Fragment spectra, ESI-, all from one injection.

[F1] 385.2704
VS, 60-100%: 61.988
M, 5-25%: 59.014 [C2H3O2-]
ID: Best ion formula, uncertain: C20H37N2O5-. Collision energy 27.5.

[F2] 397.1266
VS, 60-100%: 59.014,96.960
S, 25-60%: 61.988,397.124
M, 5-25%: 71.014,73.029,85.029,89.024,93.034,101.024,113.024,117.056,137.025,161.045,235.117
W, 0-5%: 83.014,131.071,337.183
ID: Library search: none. Ranked ion formulas (unconfirmed): C18H25N2O4S2- 0.44. Low-mass fragments fit 117.056 C5H9O3-, 113.024 C5H5O3-, 101.024 C4H5O3-, 89.024 C3H5O3-, 85.029 C4H5O2-, 73.029 C3H5O2-, 71.014 C3H3O2-, 59.014 C2H3O2-. Collision energy 27.5.

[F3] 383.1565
VS, 60-100%: 59.014 [C2H3O2-],75.009 [C2H3O3-],87.045 [C4H7O2-],96.960,101.061 [C5H9O2-],119.050 [C8H7O-]
S, 25-60%: 71.014 [C3H3O2-],73.029 [C3H5O2-],93.034 [C6H5O-],163.040 [C9H7O3-],221.045
M, 5-25%: 61.988,96.969,101.024 [C4H5O3-],113.024 [C5H5O3-],117.056 [C5H9O3-],149.061 [C9H9O2-],177.055 [C10H9O3-]
ID: Best ion formula, uncertain: C15H27O11-. Collision energy 27.5.

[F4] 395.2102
VS, 60-100%: 96.960 [HO4S-]
S, 25-60%: 395.210 [C18H35O7S- precursor]
W, 0-5%: 61.988
ID: Likely formula C18H36O7S ([M-H]-, ion C18H35O7S-). Collision energy 27.5.
Chance of each structure for C18H36O7S [M-H]-: 9-hydroxy-10-sulfooxyoctadecanoic acid, CCCCCCCCC(OS(=O)(=O)O)C(O)CCCCCCCC(=O)O: 0.06 | 10-hydroxy-9-sulfooxyoctadecanoic acid, CCCCCCCCC(O)C(CCCCCCCC(=O)O)OS(=O)(=O)O: 0.05 | FA 18:0+2O+SO4, CCCCCCCCC(O)C(O)CCCCCCCC(=O)OS(=O)(=O)O: 0.04 | other: 0.85

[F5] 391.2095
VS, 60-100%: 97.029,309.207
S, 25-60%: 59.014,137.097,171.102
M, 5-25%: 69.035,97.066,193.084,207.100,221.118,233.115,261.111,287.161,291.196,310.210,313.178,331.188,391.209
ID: Reads as metal adduct ion. Collision energy 27.5.

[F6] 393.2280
VS, 60-100%: 393.227 [C22H33O6- precursor]
M, 5-25%: 59.014 [C2H3O2-],68.998 [C3HO2-],391.212
W, 0-5%: 61.988,65.003 [C4HO-],67.019 [C4H3O-],71.100,81.034 [C5H5O-],125.024 [C6H5O3-],151.003,153.019 [C7H5O4-],178.998,190.028 [C10H6O4-•],192.005,281.211,347.221,365.231
ID: Best ion formula, uncertain: C22H33O6-. Collision energy 27.5.

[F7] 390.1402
VS, 60-100%: 61.988
W, 0-5%: 59.014 [C2H3O2-]
ID: Best ion formula, uncertain: C16H24NO10-. Collision energy 27.5.

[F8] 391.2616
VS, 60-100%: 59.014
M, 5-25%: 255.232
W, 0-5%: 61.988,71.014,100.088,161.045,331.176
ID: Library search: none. Ranked ion formulas (unconfirmed): C20H40O5P- 0.40; C22H35N2O4- 0.15. Low-mass fragments fit 59.014 C2H3O2-. Collision energy 27.5.

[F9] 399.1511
VS, 60-100%: 89.024 [C3H5O3-],223.082 [C8H15O7-]
M, 5-25%: 59.014 [C2H3O2-],71.014 [C3H3O2-],73.029 [C3H5O2-],85.029 [C4H5O2-],96.960,101.024 [C4H5O3-],113.025 [C5H5O3-],133.050 [C5H9O4-],161.045 [C6H9O5-]
W, 0-5%: 61.988,87.009,99.009
ID: Likely formula C15H28O12 ([M-H]-, ion C15H27O12-). Collision energy 27.5.

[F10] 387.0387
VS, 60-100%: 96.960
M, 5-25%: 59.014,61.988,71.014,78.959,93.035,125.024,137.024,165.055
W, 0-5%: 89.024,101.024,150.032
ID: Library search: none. Ranked ion formulas (unconfirmed): C15H15O10S- 0.63. Under C15H15O10S-: peaks explained: 165.055 C9H9O3-, 137.024 C7H5O3-, 125.024 C6H5O3-, 101.024 C4H5O3-, 96.960 HO4S-, 93.035 C6H5O-, 71.014 C3H3O2-, 59.014 C2H3O2-. Collision energy 27.5.

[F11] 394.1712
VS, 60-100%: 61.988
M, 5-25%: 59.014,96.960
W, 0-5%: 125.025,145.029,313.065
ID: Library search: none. Ranked ion formulas (unconfirmed): C16H28NO10- 0.77; C20H28NO5S- 0.20. Low-mass fragments fit 59.014 C2H3O2-. Collision energy 27.5.

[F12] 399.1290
VS, 60-100%: 108.022 [C6H4O2-•],399.129 [C18H23O10- precursor]
S, 25-60%: 152.011 [C7H4O4-•]
M, 5-25%: 109.030 [C6H5O2-],153.019 [C7H5O4-]
W, 0-5%: 101.061
ID: Tentatively CC(C)CC(=O)OCC1OC(Oc2cc(C(=O)O)ccc2O)C(O)C(O)C1O or a related isomer (C18H24O10, [M-H]-). Collision energy 27.5.
Chance of each structure for C18H24O10 [M-H]-: CC(C)CC(=O)OCC1OC(Oc2cc(C(=O)O)ccc2O)C(O)C(O)C1O: 0.21 | other: 0.79

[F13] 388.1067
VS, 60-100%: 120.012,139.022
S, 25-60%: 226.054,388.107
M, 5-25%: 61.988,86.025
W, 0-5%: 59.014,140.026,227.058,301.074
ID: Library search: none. Ranked ion formulas (unconfirmed): C16H22NO8S- 0.89. If right, neutral C16H23NO8S, [M-H]-. Under C16H22NO8S-: main product ions: 226.054 C10H12NO3S-, 139.022 C7H7OS-, 120.012 C3H6NO2S-, 86.025 C3H4NO2-. Losses from the precursor: C6H10O5 to 226.054. Collision energy 27.5.

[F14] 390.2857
VS, 60-100%: 61.988
M, 5-25%: 59.014 [C2H3O2-]
ID: Best ion formula, uncertain: C20H40NO6-. Collision energy 27.5.

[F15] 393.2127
VS, 60-100%: 59.014 [C2H3O2-]
S, 25-60%: 145.029 [C9H5O2-]
M, 5-25%: 71.014 [C3H3O2-],89.024 [C3H5O3-],96.960,117.035 [C8H5O-],125.024 [C6H5O3-],137.024 [C7H5O3-],231.066
W, 0-5%: 101.024,113.024,119.035 [C4H7O4-],119.050,163.040,255.066
ID: Best ion formula, uncertain: C18H33O9-. Collision energy 27.5.

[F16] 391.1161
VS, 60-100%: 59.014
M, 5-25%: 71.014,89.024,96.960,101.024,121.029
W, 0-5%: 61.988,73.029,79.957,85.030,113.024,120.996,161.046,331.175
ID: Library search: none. Ranked ion formulas (unconfirmed): C18H19N2O8- 0.09. Low-mass fragments fit 101.024 C4H5O3-, 89.024 C3H5O3-, 71.014 C3H3O2-, 59.014 C2H3O2-. Collision energy 27.5.

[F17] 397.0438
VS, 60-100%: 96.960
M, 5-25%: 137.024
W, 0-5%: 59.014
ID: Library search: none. Ranked ion formulas (unconfirmed): C13H17O12S- 0.64. If right, neutral C13H18O12S, [M-H]-. Under C13H17O12S-: fragment formulas: 137.024 C7H5O3-, 96.960 HO4S-. Collision energy 27.5.

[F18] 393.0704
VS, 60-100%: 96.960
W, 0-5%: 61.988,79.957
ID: Reads as inorganic or metal-containing ion. Collision energy 27.5.

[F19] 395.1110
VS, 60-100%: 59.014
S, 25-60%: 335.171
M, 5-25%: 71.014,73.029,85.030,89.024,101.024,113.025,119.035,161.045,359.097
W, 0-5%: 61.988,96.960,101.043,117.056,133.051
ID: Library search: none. Ranked ion formulas (unconfirmed): C18H23N2O4S2- 0.19. Low-mass fragments fit 113.025 C5H5O3-, 101.024 C4H5O3-, 89.024 C3H5O3-, 85.030 C4H5O2-, 73.029 C3H5O2-, 71.014 C3H3O2-, 59.014 C2H3O2-. Collision energy 27.5.

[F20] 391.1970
VS, 60-100%: 59.014 [C2H3O2-],229.050
M, 5-25%: 145.029 [C9H5O2-],151.004,331.176 [C16H27O7- (C2H4O2 lost)]
W, 0-5%: 65.003,71.014 [C3H3O2-],89.024,101.024 [C4H5O3-],107.014,161.045 [C6H9O5-],185.060 [C12H9O2-],230.053
ID: Likely formula C18H32O9 ([M-H]-, ion C18H31O9-). Collision energy 27.5.

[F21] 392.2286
VS, 60-100%: 61.988
W, 0-5%: 59.014 [C2H3O2-]
ID: Best ion formula, uncertain: C18H34NO8-. Collision energy 27.5.

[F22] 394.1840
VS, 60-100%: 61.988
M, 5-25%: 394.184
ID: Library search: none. Ranked ion formulas (unconfirmed): C16H32N3O4S2- 0.48. Collision energy 27.5.

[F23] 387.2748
VS, 60-100%: 59.014 [C2H3O2-]
M, 5-25%: 61.988,253.216
ID: Probably MG 16:1, C19H36O4, as [M+CH3COO]-. Collision energy 27.5.

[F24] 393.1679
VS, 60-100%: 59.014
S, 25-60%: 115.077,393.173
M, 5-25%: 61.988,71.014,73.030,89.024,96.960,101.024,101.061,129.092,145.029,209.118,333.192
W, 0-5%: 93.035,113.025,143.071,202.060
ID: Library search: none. Ranked ion formulas (unconfirmed): C19H25N2O7- 0.18. Low-mass fragments fit 129.092 C7H13O2-, 115.077 C6H11O2-, 101.061 C5H9O2-, 101.024 C4H5O3-, 89.024 C3H5O3-, 73.030 C3H5O2-, 71.014 C3H3O2-, 59.014 C2H3O2-. Collision energy 27.5.

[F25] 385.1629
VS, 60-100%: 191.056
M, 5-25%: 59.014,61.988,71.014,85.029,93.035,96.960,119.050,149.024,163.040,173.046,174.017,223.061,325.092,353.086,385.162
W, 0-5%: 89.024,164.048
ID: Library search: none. Formula: undetermined. Low-mass fragments fit 85.029 C4H5O2-, 71.014 C3H3O2-, 59.014 C2H3O2-. Collision energy 27.5.

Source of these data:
Source given for the study: Salix chienii
Acquired on: Q Exactive
Project: Reference metabolome of Salix chienii, several tissues, redundant spectra removed
